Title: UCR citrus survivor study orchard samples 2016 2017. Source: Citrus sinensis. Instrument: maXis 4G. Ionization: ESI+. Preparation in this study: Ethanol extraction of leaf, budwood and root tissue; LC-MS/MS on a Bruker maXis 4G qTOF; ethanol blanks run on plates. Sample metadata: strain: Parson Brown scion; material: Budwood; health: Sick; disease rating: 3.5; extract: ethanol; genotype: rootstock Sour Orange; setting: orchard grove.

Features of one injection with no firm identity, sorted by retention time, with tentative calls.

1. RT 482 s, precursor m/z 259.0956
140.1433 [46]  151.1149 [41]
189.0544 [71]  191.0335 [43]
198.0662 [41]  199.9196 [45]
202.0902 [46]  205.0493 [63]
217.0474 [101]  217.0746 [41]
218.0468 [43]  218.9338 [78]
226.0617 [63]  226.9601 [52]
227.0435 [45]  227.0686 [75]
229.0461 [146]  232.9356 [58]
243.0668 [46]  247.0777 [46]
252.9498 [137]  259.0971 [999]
Best ion formula, uncertain: C15H15O4+.

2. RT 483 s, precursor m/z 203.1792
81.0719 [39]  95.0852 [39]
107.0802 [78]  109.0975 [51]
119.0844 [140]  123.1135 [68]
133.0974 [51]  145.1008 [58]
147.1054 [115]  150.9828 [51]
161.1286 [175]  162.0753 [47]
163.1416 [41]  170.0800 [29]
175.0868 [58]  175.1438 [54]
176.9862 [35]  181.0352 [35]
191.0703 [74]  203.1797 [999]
Ion formula C15H23+; adduct and structure open. This scan alone may not settle the call.

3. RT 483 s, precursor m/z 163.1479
81.0714 [239]  95.0881 [42]
107.0840 [515](C8H11+)  134.1448 [78]
145.0487 [50]  163.1473 [999](C12H19+ (precursor))
Ion formula C12H19+; adduct and structure open. This scan alone may not settle the call.

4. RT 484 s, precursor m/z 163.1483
81.0508 [31]  81.0712 [135](C6H9+)
91.0566 [55]  95.0885 [25]
107.0857 [168](C8H11+)  116.9737 [22]
117.0430 [32]  130.0517 [29]
137.1057 [22]  139.9680 [25]
161.0372 [24]  163.1471 [999](C12H19+ (precursor))
Ion formula C12H19+; adduct and structure open. This scan alone may not settle the call.

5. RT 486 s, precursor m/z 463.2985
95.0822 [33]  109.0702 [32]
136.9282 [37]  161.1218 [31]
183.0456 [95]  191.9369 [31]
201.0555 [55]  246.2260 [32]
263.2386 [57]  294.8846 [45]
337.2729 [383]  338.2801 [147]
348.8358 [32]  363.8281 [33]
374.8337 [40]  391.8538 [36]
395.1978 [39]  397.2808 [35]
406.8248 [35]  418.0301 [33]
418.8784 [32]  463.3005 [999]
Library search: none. Tentative formulas, best first: C26H43N2O3S+ (score 0.10, explains 47%).

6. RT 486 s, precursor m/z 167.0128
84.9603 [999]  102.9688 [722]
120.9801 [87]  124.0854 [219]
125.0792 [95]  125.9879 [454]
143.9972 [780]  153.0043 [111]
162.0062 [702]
Likely inorganic or metal-containing ion.

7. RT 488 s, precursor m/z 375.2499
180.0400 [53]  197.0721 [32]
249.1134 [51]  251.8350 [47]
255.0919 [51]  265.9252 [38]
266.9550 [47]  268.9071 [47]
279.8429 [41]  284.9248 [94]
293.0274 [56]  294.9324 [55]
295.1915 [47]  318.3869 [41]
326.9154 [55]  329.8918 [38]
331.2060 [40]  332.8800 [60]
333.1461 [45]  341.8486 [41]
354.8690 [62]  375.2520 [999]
Best ion formula, uncertain: C21H36NaO4+. This ion alone may not settle the call.

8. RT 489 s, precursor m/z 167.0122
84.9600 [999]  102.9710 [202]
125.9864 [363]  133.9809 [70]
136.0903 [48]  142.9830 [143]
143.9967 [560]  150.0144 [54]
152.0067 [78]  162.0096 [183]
Likely inorganic or metal-containing ion.

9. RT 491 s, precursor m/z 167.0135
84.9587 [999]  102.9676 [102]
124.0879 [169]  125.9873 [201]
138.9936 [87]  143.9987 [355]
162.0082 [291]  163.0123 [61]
Likely inorganic or metal-containing ion.

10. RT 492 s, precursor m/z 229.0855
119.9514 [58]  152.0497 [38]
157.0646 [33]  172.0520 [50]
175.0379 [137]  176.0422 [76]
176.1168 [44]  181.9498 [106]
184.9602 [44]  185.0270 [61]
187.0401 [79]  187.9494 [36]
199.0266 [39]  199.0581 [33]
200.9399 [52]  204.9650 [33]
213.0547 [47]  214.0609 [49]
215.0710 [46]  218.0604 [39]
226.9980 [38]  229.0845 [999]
Ion formula C14H13O3+; adduct and structure open.

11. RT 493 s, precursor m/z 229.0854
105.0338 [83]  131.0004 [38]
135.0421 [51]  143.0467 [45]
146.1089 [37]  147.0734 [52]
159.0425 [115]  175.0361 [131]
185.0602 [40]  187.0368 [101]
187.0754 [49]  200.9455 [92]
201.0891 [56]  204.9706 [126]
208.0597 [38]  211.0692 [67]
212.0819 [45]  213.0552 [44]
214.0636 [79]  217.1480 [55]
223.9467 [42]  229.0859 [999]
Best ion formula, uncertain: C14H13O3+.

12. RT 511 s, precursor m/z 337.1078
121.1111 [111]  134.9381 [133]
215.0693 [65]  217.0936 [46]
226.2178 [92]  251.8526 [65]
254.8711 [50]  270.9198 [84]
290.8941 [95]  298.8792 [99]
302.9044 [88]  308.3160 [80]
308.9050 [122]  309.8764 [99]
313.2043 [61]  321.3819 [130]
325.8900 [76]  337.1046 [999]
Best ion formula, uncertain: C18H18NaO5+. This scan alone may not settle the call.

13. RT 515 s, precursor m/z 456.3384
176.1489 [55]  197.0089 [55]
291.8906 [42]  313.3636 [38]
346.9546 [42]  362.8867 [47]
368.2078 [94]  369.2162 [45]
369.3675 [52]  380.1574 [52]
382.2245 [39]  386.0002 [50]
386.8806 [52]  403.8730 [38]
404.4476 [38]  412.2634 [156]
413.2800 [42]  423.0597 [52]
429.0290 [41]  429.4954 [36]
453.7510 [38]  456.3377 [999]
Best ion formula, uncertain: C31H42N3+. This scan alone may not settle the call.

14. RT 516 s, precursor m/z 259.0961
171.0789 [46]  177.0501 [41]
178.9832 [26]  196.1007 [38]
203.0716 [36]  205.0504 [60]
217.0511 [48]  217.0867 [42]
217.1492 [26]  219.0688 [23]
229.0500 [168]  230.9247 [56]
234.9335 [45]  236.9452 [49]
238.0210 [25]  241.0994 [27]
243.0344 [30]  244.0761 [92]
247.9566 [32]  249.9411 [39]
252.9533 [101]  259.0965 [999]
Best ion formula, uncertain: C15H15O4+.

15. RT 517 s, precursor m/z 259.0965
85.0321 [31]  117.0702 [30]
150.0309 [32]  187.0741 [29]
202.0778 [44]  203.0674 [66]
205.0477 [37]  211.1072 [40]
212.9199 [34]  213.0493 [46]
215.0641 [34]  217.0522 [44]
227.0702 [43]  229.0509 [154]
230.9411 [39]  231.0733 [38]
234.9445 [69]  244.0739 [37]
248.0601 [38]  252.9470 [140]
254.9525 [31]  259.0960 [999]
Ion formula C15H15O4+; adduct and structure open.

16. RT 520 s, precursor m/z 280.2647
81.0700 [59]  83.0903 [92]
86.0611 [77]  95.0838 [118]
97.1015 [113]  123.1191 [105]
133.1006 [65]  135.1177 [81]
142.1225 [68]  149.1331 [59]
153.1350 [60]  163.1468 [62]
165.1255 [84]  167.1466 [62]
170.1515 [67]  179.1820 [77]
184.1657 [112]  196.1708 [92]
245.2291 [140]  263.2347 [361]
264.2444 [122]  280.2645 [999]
Tentatively the lipid FA 18:2 amide (C18H33NO, [M+H]+).

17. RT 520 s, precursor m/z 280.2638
81.0685 [180](C6H9+)  83.0863 [119](C6H11+)
95.0864 [192](C7H11+)  97.1004 [108](C7H13+)
107.0848 [90](C8H11+)  109.1005 [169](C8H13+)
121.1017 [57](C9H13+)  123.1169 [135](C9H15+)
127.1113 [65](C8H15O+)  128.1082 [130](C7H14NO+)
137.1305 [73]  151.1496 [93]
154.1228 [86](C9H16NO+)  163.1495 [130]
170.1535 [74](C10H20NO+)  184.1695 [74](C11H22NO+)
198.1890 [64]  245.2278 [325](C18H29+)
263.1949 [63]  263.2366 [688](C18H31O+)
264.2422 [178]  280.2625 [999](C18H34NO+ (precursor))
Likely the lipid FA 18:2 amide (C18H33NO, [M+H]+).

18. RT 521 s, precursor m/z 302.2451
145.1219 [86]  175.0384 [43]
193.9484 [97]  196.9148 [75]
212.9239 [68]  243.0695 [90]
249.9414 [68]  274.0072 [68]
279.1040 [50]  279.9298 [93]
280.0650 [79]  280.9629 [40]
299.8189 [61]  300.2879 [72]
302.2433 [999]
Ion formula C18H33NNaO+; adduct and structure open. This ion alone may not settle the call.

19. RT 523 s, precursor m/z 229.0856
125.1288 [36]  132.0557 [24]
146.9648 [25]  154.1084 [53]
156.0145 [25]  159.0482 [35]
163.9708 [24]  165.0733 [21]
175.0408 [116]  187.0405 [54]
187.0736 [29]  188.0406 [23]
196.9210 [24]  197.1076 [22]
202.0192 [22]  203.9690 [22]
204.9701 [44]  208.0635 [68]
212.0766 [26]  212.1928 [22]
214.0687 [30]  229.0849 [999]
Ion formula C14H13O3+; adduct and structure open. This scan alone may not settle the call.

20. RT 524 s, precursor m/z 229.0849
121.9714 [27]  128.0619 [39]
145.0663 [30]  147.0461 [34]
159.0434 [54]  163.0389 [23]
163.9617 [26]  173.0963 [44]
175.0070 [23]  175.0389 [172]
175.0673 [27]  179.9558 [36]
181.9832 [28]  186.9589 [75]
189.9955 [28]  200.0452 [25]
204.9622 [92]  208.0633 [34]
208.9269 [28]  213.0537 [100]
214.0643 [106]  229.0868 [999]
Best ion formula, uncertain: C14H13O3+.

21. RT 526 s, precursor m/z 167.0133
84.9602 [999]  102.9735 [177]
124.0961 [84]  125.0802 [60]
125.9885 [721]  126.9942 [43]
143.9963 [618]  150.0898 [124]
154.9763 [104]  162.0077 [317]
Likely inorganic or metal-containing ion.

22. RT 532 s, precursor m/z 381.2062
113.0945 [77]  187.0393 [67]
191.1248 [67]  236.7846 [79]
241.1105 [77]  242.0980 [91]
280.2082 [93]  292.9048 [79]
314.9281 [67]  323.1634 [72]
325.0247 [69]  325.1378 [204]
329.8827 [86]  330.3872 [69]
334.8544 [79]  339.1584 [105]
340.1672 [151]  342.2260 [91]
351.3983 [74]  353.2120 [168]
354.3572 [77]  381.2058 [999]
Ion formula C24H29O4+; adduct and structure open. This scan alone may not settle the call.
